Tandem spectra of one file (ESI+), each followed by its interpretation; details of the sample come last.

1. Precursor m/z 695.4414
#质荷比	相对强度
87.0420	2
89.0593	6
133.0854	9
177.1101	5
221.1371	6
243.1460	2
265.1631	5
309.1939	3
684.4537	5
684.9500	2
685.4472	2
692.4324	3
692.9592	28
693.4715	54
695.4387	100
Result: Fragments with one fitting formula: 133.0854 C6H13O3+, 89.0593 C4H9O2+. Possible markers: 133.0854 (polyethylene glycol unit). Retention 6.2 min.

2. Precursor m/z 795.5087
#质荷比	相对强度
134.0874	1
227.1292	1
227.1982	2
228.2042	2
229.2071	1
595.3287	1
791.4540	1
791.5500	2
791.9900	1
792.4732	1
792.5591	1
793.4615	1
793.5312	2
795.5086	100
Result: Best ion formula, uncertain: C38H76NaO15+. Another ion of the same compound would help confirm this. Retention 6.1 min.

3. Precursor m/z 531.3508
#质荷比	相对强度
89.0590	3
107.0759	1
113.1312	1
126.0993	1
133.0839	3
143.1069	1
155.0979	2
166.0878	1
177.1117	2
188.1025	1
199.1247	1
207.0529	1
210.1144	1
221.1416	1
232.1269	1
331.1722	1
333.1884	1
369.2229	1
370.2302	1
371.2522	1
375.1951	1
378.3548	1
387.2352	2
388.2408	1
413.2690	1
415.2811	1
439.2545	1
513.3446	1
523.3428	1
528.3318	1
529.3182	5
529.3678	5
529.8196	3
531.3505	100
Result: Best ion formula, uncertain: C26H52NaO9+. Another ion of the same compound would help confirm this. Retention 6.1 min.

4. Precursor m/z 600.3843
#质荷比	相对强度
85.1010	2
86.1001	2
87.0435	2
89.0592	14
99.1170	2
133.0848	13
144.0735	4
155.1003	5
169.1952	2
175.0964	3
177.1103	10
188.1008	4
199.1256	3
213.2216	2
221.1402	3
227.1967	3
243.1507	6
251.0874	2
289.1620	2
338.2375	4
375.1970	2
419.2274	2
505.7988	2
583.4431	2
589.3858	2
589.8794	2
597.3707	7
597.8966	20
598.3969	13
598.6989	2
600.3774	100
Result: Fragments with one fitting formula: 99.1170 C7H15+, 89.0592 C4H9O2+, 87.0435 C4H7O2+, 85.1010 C6H13+. Possible markers: 89.0592 (polyethylene glycol unit). Retention 6.0 min.

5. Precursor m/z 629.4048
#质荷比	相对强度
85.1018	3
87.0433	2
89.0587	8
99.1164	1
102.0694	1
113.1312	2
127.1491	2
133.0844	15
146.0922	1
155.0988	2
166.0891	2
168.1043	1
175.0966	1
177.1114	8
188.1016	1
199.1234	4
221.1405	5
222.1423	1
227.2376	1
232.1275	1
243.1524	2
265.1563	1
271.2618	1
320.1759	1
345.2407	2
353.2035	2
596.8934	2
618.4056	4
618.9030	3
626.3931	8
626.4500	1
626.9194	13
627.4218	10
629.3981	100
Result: Fragments with one fitting formula: 99.1164 C7H15+, 89.0587 C4H9O2+, 87.0433 C4H7O2+. Possible markers: 89.0587 (polyethylene glycol unit). Retention 6.2 min.

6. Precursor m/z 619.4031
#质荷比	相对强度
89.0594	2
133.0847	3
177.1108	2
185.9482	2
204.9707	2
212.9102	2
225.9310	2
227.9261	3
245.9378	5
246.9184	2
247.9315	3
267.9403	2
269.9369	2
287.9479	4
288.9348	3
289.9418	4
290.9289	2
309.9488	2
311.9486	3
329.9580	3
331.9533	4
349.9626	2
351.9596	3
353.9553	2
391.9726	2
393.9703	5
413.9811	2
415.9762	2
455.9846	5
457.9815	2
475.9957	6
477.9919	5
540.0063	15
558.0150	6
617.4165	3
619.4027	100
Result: Best ion formula, uncertain: C30H60NaO11+. A better scan would help confirm this. Retention 6.1 min.

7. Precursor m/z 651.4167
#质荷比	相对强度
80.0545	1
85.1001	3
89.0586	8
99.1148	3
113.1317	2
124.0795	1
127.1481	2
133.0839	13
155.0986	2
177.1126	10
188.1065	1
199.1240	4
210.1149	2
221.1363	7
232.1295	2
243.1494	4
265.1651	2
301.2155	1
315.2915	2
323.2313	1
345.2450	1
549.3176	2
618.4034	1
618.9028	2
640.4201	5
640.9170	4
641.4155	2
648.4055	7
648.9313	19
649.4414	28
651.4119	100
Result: Fragments with one fitting formula: 127.1481 C9H19+, 113.1317 C8H17+, 89.0586 C4H9O2+, 85.1001 C6H13+. Possible markers: 89.0586 (polyethylene glycol unit). Retention 6.2 min.

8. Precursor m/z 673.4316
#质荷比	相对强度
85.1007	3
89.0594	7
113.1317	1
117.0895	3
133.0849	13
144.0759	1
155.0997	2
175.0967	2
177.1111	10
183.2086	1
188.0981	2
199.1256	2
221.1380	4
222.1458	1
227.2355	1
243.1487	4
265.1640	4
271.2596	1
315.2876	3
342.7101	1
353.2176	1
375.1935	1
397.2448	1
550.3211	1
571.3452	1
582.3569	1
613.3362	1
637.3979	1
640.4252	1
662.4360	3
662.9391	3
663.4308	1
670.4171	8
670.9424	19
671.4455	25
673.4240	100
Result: Fragments with one fitting formula: 113.1317 C8H17+, 89.0594 C4H9O2+, 85.1007 C6H13+. Possible markers: 89.0594 (polyethylene glycol unit). Retention 6.2 min.

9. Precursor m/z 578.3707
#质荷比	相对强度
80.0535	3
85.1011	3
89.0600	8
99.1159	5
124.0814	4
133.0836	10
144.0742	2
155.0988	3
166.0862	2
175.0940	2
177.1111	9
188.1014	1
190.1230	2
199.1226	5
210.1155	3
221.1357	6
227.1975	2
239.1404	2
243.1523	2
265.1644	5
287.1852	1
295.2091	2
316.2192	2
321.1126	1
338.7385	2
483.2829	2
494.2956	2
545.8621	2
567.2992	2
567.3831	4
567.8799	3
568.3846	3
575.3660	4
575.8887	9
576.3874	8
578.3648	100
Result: Fragments with one fitting formula: 166.0862 C9H12NO2+, 99.1159 C7H15+, 89.0600 C4H9O2+, 85.1011 C6H13+. Possible markers: 89.0600 (polyethylene glycol unit). Retention 6.0 min.

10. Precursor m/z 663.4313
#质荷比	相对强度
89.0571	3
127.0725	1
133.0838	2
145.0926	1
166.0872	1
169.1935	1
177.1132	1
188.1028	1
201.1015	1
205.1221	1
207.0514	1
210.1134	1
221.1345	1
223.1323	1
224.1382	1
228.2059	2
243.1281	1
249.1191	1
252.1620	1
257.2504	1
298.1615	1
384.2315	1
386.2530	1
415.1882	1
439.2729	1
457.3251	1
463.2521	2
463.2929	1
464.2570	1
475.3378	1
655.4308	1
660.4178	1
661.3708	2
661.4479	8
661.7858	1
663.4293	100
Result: The ion is C32H64NaO12+. Another ion of the same compound would help confirm this. Retention 6.1 min.

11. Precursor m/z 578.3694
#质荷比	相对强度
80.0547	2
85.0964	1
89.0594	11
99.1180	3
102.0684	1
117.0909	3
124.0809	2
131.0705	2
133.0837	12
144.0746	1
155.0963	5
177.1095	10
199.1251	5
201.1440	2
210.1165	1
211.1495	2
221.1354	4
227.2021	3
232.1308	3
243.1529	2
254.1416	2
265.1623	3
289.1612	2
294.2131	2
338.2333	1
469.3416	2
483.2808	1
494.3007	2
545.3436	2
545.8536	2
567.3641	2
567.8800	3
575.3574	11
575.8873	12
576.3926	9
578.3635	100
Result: Fragments with one fitting formula: 117.0909 C6H13O2+, 89.0594 C4H9O2+. Possible markers: 89.0594 (polyethylene glycol unit). Retention 6.0 min.

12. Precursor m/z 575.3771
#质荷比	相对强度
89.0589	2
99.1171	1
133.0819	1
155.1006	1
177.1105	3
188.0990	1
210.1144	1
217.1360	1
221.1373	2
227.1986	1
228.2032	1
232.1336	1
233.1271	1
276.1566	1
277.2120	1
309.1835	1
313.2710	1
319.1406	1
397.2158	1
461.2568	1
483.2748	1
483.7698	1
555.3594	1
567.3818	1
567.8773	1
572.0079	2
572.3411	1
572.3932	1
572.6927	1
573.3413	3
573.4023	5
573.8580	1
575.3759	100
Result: Best ion formula, uncertain: C28H56NaO10+. A better scan would help confirm this. Retention 6.1 min.

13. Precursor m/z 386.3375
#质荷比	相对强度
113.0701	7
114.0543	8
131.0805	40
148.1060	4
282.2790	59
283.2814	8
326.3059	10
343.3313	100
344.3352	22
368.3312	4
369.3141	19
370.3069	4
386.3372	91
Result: Precursor loses HNCO to 343.3313. Tentative formulas, best first: C21H44N3O3+, score 0.88. The first would be C21H43N3O3 as [M+H]+. Under C21H44N3O3+: assigned ions: 343.3313 C20H43N2O2+, 282.2790 C18H36NO+, 131.0805 C5H11N2O2+, 114.0543 C5H8NO2+, 113.0701 C5H9N2O+. Retention 6.2 min.

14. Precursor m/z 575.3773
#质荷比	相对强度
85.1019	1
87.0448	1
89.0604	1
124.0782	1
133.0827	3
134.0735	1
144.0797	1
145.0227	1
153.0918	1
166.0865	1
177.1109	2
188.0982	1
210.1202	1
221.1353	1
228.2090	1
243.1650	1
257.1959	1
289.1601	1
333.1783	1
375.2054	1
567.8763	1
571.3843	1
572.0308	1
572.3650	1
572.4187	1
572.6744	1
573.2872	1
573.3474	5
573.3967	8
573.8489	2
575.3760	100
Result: Best ion formula, uncertain: C28H56NaO10+. A better scan would help confirm this. Retention 6.1 min.

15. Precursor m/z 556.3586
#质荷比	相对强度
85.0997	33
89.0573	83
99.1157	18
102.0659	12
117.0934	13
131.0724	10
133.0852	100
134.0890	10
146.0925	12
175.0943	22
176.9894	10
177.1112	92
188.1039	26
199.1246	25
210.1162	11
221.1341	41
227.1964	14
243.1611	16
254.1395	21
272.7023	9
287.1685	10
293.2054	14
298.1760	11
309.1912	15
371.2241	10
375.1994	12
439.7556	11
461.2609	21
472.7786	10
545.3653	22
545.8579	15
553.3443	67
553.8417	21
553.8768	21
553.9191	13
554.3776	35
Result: Fragments with one fitting formula: 133.0852 C6H13O3+, 102.0659 C3H8N3O+, 99.1157 C7H15+. Possible markers: 133.0852 (polyethylene glycol unit). Retention 6.0 min.

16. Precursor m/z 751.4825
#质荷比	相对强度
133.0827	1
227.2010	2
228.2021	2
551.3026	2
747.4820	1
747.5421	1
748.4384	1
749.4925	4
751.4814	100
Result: Best ion formula, uncertain: C36H72NaO14+. A better scan would help confirm this. Retention 6.1 min.
